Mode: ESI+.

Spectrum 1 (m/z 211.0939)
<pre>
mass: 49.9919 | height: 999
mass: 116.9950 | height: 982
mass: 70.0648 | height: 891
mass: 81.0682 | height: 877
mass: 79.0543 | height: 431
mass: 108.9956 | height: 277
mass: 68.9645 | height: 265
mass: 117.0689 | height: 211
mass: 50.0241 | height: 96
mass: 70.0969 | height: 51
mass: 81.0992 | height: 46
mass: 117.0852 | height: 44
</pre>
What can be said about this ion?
Fragments with one fitting formula: 117.0689 C9H9+, 70.0648 C4H8N+. RT 1.5 min.

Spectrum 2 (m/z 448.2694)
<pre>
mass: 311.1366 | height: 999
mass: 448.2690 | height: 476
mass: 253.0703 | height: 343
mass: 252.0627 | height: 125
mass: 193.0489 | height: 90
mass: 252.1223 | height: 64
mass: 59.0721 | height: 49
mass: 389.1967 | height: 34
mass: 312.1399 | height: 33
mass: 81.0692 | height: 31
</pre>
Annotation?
Ion formula probably C25H38NO6+. RT 1.6 min.
Peak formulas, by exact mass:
- 193.0489 = C10H9O4+
- 252.0627 = C12H12O6+•
- 252.1223 = C13H18NO4+
- 253.0703 = C12H13O6+
- 311.1366 = C15H21NO6+•
- 448.2690 = C25H38NO6+ (precursor)

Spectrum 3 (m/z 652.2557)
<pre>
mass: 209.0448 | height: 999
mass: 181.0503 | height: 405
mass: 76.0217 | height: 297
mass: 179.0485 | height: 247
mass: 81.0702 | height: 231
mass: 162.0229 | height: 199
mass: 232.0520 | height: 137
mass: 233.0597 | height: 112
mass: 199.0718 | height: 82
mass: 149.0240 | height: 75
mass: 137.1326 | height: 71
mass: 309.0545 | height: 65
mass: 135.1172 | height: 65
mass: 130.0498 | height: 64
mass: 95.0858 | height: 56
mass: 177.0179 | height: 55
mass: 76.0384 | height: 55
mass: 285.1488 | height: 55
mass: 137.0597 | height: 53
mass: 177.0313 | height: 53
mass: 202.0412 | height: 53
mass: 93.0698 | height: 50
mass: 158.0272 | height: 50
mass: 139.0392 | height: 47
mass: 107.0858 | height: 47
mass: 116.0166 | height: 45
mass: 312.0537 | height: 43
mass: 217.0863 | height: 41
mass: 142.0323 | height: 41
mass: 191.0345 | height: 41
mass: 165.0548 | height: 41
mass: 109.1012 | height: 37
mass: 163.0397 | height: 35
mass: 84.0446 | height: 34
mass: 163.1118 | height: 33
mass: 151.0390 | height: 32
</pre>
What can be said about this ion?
Ion formula probably C30H42N3O11S+. Likely class: Carboxylic acids and derivatives. RT 1.6 min.
Peak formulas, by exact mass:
- 76.0217 = C2H6NS+
- 76.0384 = C2H6NO2+
- 81.0702 = C6H9+
- 93.0698 = C7H9+
- 95.0858 = C7H11+
- 107.0858 = C8H11+
- 116.0166 = C4H6NOS+
- 130.0498 = C5H8NO3+
- 135.1172 = C10H15+
- 137.0597 = C8H9O2+
- 137.1326 = C10H17+
- 139.0392 = C7H7O3+
- 142.0323 = C6H8NOS+
- 158.0272 = C6H8NO2S+
- 165.0548 = C9H9O3+
- 177.0179 = C9H5O4+
- 199.0718 = C8H11N2O4+
- 209.0448 = C10H9O5+
- 217.0863 = C13H13O3+
- 285.1488 = C18H21O3+

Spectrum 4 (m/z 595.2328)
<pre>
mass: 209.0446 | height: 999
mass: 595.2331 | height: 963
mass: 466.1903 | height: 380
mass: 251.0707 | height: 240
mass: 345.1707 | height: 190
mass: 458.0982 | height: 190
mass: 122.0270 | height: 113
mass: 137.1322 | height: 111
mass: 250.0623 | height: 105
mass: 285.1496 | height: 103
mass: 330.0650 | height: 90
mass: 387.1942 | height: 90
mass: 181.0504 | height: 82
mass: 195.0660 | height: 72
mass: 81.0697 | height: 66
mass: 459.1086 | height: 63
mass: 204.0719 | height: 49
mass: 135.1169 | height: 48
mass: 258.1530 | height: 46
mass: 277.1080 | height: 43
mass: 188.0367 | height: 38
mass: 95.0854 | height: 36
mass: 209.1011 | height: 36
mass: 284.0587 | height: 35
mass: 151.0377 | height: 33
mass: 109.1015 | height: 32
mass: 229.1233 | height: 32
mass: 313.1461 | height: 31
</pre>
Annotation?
Precursor loses C5H7NO3 to 466.1903. Fragments with one fitting formula: 137.1322 C10H17+, 81.0697 C6H9+. RT 1.6 min.

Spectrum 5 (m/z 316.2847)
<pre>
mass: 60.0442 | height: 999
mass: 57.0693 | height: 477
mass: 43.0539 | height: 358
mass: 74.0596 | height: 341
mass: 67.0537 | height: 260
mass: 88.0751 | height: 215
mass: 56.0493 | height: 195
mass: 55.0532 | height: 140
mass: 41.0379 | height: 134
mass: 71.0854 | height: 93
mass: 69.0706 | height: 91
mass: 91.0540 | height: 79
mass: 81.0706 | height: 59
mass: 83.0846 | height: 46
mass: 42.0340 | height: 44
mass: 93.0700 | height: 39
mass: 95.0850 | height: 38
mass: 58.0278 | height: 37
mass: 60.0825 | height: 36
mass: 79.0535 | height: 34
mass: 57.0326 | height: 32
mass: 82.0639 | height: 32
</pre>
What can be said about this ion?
Likely formula C18H37NO3 ([M+H]+, ion C18H38NO3+). RT 1.6 min.
Peak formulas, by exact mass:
- 41.0379 = C3H5+
- 42.0340 = C2H4N+
- 43.0539 = C3H7+
- 55.0532 = C4H7+
- 56.0493 = C3H6N+
- 57.0693 = C4H9+
- 60.0442 = C2H6NO+
- 67.0537 = C5H7+
- 69.0706 = C5H9+
- 71.0854 = C5H11+
- 74.0596 = C3H8NO+
- 81.0706 = C6H9+
- 83.0846 = C6H11+
- 88.0751 = C4H10NO+
- 91.0540 = C7H7+

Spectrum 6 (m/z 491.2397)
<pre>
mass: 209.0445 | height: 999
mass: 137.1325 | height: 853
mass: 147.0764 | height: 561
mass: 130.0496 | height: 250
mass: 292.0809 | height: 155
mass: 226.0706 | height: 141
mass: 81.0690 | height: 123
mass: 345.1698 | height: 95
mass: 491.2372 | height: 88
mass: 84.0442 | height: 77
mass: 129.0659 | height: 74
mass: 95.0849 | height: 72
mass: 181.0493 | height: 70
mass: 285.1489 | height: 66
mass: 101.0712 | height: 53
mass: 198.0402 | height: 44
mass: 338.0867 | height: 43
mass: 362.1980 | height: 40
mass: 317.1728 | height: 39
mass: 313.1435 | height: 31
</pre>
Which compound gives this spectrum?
Ion formula probably C25H35N2O8+. This scan alone may not settle the call. RT 1.8 min.
Peak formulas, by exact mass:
- 81.0690 = C6H9+
- 84.0442 = C4H6NO+
- 95.0849 = C7H11+
- 101.0712 = C4H9N2O+
- 129.0659 = C5H9N2O2+
- 130.0496 = C5H8NO3+
- 137.1325 = C10H17+
- 147.0764 = C5H11N2O3+
- 181.0493 = C9H9O4+
- 198.0402 = C8H8NO5+
- 209.0445 = C10H9O5+
- 226.0706 = C10H12NO5+
- 285.1489 = C18H21O3+
- 292.0809 = C14H14NO6+
- 338.0867 = C15H16NO8+
- 345.1698 = C20H25O5+
- 491.2372 = C25H35N2O8+ (precursor)

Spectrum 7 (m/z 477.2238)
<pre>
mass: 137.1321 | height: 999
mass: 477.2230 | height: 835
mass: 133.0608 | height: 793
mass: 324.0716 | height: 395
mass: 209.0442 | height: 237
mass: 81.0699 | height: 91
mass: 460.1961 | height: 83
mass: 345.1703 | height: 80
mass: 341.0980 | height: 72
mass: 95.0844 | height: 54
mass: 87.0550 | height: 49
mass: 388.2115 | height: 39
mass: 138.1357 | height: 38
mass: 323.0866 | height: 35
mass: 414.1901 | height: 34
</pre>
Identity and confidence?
Likely formula C24H32N2O8 ([M+H]+, ion C24H33N2O8+). This scan alone may not settle the call. RT 1.8 min.
Peak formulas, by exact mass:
- 81.0699 = C6H9+
- 87.0550 = C3H7N2O+
- 95.0844 = C7H11+
- 133.0608 = C4H9N2O3+
- 137.1321 = C10H17+
- 209.0442 = C10H9O5+
- 324.0716 = C14H14NO8+
- 341.0980 = C14H17N2O8+
- 345.1703 = C20H25O5+
- 460.1961 = C24H30NO8+ loss of NH3
- 477.2230 = C24H33N2O8+ (precursor)

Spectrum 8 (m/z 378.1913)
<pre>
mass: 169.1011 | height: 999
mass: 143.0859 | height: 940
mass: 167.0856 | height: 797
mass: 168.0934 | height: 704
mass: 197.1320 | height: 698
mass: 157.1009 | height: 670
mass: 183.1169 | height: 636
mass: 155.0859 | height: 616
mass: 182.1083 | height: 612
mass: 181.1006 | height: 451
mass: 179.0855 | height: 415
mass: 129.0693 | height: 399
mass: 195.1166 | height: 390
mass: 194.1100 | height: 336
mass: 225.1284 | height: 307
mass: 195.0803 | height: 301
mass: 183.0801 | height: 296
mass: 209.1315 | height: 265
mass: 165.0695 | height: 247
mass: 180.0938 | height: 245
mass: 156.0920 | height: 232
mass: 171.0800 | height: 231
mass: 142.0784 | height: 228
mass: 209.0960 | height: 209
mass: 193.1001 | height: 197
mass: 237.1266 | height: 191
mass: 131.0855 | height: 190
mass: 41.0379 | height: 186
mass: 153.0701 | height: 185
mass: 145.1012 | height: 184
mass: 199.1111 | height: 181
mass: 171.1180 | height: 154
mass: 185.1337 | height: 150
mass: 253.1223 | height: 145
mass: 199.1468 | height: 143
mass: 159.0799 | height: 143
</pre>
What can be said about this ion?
Likely formula C20H24O6 ([M+NH4]+, ion C20H28NO6+). RT 1.8 min.
Peak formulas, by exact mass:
- 41.0379 = C3H5+
- 129.0693 = C10H9+
- 131.0855 = C10H11+
- 143.0859 = C11H11+
- 145.1012 = C11H13+
- 153.0701 = C12H9+
- 155.0859 = C12H11+
- 157.1009 = C12H13+
- 159.0799 = C11H11O+
- 165.0695 = C13H9+
- 167.0856 = C13H11+
- 168.0934 = C13H12+•
- 169.1011 = C13H13+
- 171.0800 = C12H11O+
- 179.0855 = C14H11+
- 180.0938 = C14H12+•
- 181.1006 = C14H13+
- 182.1083 = C14H14+•
- 183.0801 = C13H11O+
- 183.1169 = C14H15+
- 193.1001 = C15H13+
- 195.0803 = C14H11O+
- 195.1166 = C15H15+
- 197.1320 = C15H17+
- 199.1111 = C14H15O+
- 199.1468 = C15H19+
- 209.1315 = C16H17+
- 237.1266 = C17H17O+
- 253.1223 = C17H17O2+

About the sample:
Species: Thapsia garganica
Preparation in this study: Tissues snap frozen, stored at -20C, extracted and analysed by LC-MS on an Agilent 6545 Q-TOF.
Dataset: Thapsia Chemical Defense
